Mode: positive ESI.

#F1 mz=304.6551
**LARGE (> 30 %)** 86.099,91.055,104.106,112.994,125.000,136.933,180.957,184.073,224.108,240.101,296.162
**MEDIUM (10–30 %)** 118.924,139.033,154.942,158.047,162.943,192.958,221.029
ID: Fragments with one fitting formula: 91.055 C7H7+. Commonly read as 91.055 (benzyl or tropylium), though other structures fit. It comes off at 8.3 min.

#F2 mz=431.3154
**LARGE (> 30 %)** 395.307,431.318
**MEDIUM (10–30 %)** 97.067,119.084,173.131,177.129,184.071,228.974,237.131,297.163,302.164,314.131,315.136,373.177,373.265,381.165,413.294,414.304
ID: Unassigned. It comes off at 8.3 min.

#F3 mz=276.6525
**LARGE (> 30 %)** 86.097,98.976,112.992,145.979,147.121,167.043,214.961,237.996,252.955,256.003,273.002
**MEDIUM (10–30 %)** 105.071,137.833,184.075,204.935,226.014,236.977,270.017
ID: Unknown. It comes off at 8.4 min.

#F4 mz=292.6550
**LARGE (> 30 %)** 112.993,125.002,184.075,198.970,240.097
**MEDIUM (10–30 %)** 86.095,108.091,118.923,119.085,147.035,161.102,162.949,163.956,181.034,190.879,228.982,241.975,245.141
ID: No annotation. It comes off at 8.5 min.

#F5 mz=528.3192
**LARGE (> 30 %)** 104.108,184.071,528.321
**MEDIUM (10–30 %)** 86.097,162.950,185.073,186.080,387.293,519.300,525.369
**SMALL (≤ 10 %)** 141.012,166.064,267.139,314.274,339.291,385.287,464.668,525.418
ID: Fragments with one fitting formula: 104.108 C5H14NO+, 86.097 C5H12N+. Commonly read as 104.108 (choline), though other structures fit. It comes off at 8.5 min.

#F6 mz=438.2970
**LARGE (> 30 %)** 266.285,438.297
**MEDIUM (10–30 %)** 284.297,420.287
**SMALL (≤ 10 %)** 84.080,98.097,126.022,155.012,175.149,198.056,223.149,267.287,268.293,285.297,297.290,364.269,396.262,421.284
ID: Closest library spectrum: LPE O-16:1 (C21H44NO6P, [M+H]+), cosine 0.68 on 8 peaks; too weak to name it. Formula candidates: C23H40N3O5+ (61% of fragment height). If right, neutral C23H39N3O5, [M+H]+. Fragments with one fitting formula: 98.097 C6H12N+. It comes off at 8.5 min.

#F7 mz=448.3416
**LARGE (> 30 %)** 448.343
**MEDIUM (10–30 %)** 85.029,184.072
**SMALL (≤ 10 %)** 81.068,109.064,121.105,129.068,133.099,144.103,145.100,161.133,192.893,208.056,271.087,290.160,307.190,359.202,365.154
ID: Fragments with one fitting formula: 161.133 C12H17+, 85.029 C4H5O2+. It comes off at 8.6 min.

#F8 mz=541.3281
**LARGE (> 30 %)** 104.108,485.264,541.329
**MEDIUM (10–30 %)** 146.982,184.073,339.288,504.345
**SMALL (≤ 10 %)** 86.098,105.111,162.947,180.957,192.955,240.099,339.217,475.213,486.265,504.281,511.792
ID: Ion formula probably C27H51NaO7P+. This ion alone may not settle the call. It comes off at 8.6 min.

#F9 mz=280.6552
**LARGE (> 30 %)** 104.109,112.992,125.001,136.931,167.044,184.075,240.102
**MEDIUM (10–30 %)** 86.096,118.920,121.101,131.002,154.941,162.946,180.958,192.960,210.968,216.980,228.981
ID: Likely inorganic or metal-containing ion. This scan alone may not settle the call. Confidence 0.78. It comes off at 8.6 min.

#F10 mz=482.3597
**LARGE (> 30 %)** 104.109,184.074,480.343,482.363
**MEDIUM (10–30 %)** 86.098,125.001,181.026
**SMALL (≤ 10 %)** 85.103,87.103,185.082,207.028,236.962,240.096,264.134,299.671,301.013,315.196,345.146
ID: The ion is C24H53NO6P+. This scan alone may not settle the call. It comes off at 8.7 min.

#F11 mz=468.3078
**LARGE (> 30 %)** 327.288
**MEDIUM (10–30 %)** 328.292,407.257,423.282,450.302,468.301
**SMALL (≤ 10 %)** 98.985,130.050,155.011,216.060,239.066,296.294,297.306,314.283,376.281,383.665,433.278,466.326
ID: Fragments: 450.302 C22H45NO6P+, 407.257 C20H40O6P+, 155.011 C3H8O5P+, 130.050 C5H8NO3+, 98.985 H4O4P+. The ion is C22H47NO7P+. It comes off at 8.7 min.

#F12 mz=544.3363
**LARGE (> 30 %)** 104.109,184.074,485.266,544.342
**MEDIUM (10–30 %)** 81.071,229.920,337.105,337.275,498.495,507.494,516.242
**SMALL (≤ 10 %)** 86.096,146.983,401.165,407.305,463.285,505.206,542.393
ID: Ion formula probably C26H52NNaO7P+. Confidence 0.74. It comes off at 8.7 min.

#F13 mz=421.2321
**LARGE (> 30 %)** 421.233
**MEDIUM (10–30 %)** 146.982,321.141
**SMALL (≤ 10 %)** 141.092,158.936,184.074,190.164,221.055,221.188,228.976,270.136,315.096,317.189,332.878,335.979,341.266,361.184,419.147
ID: [M+Na]+ of C18H39O7P; best candidate, uncertain: Tri(butoxyethyl)phosphate, CCCCOCCOP(=O)(OCCOCCCC)OCCOCCCC. It comes off at 8.7 min.

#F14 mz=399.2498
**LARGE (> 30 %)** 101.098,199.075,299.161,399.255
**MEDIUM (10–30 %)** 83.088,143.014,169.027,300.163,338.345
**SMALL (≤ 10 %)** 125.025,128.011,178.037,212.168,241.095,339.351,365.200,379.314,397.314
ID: Ion formula probably C18H40O7P+. It comes off at 8.7 min.

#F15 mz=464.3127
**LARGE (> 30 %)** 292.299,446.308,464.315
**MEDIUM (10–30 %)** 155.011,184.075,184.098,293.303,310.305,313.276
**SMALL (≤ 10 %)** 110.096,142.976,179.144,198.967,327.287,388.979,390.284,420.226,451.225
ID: Ion formula probably C23H47NO6P+. This scan alone may not settle the call. It comes off at 8.7 min.

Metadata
Organism or sample type: Mus musculus
Acquired on: maXis 4G
Preparation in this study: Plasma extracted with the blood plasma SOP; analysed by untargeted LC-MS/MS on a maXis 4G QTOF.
Group: germ-free mouse
Title: Nobel twin study blood plasma
Keywords: blood, serum, twins, NAFLD, Cirrhosis
